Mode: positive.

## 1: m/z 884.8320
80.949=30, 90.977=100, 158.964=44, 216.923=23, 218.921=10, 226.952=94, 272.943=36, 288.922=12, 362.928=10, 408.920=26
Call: Likely salt cluster ion: C12H23O24S2PNa7K2+. Eluted at 1.0 min.

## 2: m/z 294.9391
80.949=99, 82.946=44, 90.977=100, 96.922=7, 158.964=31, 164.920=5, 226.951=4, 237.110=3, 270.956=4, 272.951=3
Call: Reads as inorganic or metal-containing ion. Eluted at 1.0 min.

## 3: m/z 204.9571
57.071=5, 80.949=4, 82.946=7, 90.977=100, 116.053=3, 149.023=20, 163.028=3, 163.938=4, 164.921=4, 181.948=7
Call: Reads as inorganic or metal-containing ion. Eluted at 1.0 min.

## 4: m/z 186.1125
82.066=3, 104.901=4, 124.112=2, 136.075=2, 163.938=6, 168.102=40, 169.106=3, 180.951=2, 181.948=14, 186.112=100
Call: [M+H]+ of C9H15NO3; a weak lead is Ecgonine, CN1C2CCC1C(C(=O)O)C(O)C2 or something close to it. Likely class: Tropane alkaloids. Eluted at 1.1 min.
Ranked candidates for C9H15NO3 [M+H]+: Ecgonine, CN1C2CCC1C(C(=O)O)C(O)C2 43% | 5-hydroxy-1-azabicyclo[4.2.1]nonane-6-carboxylic acid, O=C(O)C12CCN(CCCC1O)C2 6% | C[N+]12CC=C(C[O-])C1(O)C(O)CC2 4% | not listed 47%
Peaks: m/z 186.112 C9H16NO3+ precursor | m/z 168.102 C9H14NO2+ loss of H2O | m/z 136.075 C8H10NO+ loss of CH6O2 | m/z 82.066 C5H8N+

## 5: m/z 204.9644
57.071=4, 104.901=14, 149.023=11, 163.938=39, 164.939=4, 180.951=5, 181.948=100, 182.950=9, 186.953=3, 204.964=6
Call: Reads as inorganic or metal-containing ion. Eluted at 1.1 min.

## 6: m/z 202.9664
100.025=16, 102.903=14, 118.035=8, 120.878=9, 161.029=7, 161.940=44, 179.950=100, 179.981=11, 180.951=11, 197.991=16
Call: Reads as inorganic or metal-containing ion. Eluted at 1.1 min.

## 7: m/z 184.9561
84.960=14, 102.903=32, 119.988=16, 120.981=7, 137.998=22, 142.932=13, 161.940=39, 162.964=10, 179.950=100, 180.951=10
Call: Reads as inorganic or metal-containing ion. Eluted at 1.2 min.

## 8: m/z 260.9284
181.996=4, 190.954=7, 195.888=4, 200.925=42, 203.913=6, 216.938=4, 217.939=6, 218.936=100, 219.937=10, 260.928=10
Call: Reads as inorganic or metal-containing ion. Eluted at 1.2 min.

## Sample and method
MS platform: Q Exactive
Run type: blank
Method: Pos mode, MS2
Project: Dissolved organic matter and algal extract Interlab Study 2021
